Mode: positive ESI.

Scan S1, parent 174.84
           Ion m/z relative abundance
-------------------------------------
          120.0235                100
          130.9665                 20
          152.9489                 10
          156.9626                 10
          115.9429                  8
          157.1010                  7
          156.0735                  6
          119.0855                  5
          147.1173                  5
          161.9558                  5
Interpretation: Formula: undetermined. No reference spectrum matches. Observed at 8.8 min.

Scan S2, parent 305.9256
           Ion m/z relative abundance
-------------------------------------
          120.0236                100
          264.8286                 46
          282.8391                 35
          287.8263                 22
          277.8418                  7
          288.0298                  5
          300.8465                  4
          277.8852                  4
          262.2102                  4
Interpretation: Likely inorganic or metal-containing ion. Observed at 9.1 min.

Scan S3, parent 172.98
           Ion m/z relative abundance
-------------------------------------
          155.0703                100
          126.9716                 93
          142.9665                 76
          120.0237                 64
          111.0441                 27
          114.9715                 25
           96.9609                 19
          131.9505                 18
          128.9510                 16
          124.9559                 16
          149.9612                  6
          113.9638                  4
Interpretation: Likely inorganic or metal-containing ion. Observed at 9.4 min.

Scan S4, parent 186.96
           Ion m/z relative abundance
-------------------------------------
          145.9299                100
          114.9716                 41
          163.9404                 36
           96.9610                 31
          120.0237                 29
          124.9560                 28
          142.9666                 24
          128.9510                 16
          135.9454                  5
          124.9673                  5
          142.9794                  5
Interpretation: Likely inorganic or metal-containing ion. Observed at 9.5 min.

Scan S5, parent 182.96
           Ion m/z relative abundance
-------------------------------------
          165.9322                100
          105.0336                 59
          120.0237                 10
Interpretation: Likely inorganic or metal-containing ion. Observed at 9.6 min.

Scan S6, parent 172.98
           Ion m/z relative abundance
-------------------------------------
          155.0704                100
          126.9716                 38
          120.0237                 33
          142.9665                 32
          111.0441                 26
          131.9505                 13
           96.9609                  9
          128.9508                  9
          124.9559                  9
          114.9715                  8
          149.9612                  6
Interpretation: Likely inorganic or metal-containing ion. Observed at 10.2 min.

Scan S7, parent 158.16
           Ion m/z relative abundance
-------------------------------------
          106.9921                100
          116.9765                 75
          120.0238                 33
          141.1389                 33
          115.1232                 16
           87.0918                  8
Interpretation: Formula: undetermined. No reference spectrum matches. Observed at 13.8 min.

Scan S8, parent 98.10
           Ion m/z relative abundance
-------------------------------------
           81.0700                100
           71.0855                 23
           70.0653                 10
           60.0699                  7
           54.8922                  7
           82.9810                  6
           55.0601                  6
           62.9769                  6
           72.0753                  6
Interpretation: Formula: undetermined. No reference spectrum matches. Observed at 14.1 min.

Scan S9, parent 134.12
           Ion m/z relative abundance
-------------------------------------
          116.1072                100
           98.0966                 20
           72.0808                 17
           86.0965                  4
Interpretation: Formula: undetermined. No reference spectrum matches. Observed at 14.1 min.

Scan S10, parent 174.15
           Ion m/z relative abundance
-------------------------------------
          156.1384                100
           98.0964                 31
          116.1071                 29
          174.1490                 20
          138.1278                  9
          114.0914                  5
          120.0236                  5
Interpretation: Formula: undetermined. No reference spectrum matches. Observed at 14.1 min.

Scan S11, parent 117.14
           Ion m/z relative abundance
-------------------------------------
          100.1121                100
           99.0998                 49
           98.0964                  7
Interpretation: Formula: undetermined. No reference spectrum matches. Observed at 14.2 min.

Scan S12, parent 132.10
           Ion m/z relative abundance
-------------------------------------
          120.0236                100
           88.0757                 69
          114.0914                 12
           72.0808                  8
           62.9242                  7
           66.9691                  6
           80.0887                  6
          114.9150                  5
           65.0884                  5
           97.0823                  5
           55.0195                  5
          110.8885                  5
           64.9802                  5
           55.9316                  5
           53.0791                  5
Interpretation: Formula: undetermined. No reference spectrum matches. Observed at 14.6 min.

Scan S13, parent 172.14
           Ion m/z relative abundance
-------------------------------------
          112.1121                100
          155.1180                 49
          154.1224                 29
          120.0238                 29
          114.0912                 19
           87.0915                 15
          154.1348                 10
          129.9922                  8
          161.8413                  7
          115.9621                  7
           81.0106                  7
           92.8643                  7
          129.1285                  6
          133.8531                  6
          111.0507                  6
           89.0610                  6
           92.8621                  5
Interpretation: Formula: undetermined. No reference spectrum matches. Observed at 14.8 min.

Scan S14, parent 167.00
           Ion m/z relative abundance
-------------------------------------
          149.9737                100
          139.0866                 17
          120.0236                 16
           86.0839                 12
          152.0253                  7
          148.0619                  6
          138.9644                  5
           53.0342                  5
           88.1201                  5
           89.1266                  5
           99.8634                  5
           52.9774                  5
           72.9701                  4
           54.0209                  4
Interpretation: Formula: undetermined. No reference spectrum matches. Observed at 15.5 min.

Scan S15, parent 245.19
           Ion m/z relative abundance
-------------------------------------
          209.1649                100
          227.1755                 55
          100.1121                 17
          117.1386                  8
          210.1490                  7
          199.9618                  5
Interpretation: Formula: undetermined. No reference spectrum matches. Observed at 15.9 min.

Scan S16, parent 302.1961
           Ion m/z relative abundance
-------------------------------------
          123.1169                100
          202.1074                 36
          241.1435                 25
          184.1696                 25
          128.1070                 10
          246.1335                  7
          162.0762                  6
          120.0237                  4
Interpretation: Formula: undetermined. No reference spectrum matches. Observed at 16.8 min.

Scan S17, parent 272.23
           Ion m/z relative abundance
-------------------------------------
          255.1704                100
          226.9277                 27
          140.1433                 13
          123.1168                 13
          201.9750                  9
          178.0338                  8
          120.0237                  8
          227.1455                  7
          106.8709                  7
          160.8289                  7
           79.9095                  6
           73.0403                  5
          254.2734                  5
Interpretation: Formula: undetermined. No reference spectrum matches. Observed at 25.8 min.

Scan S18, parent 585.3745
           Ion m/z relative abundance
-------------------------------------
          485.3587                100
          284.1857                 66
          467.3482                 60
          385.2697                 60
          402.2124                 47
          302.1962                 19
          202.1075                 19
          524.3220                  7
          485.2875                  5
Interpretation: Formula: undetermined. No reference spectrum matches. Observed at 26.4 min.

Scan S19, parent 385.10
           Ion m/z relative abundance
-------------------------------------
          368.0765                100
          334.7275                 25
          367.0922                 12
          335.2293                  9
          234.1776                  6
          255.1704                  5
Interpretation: Formula: undetermined. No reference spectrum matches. Observed at 29.5 min.

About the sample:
Source given for the study: environmental samples
Mass spectrometer: LTQ Orbitrap Velos Pro
Study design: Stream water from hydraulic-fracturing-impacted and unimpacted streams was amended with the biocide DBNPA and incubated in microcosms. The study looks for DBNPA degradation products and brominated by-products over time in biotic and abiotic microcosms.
Microcosm type: abiotic
Treatment: DBNPA biocide
Time: day 28
Setting: East Elk stream
Material: stream water
Health: hydraulic fracturing unimpacted
Data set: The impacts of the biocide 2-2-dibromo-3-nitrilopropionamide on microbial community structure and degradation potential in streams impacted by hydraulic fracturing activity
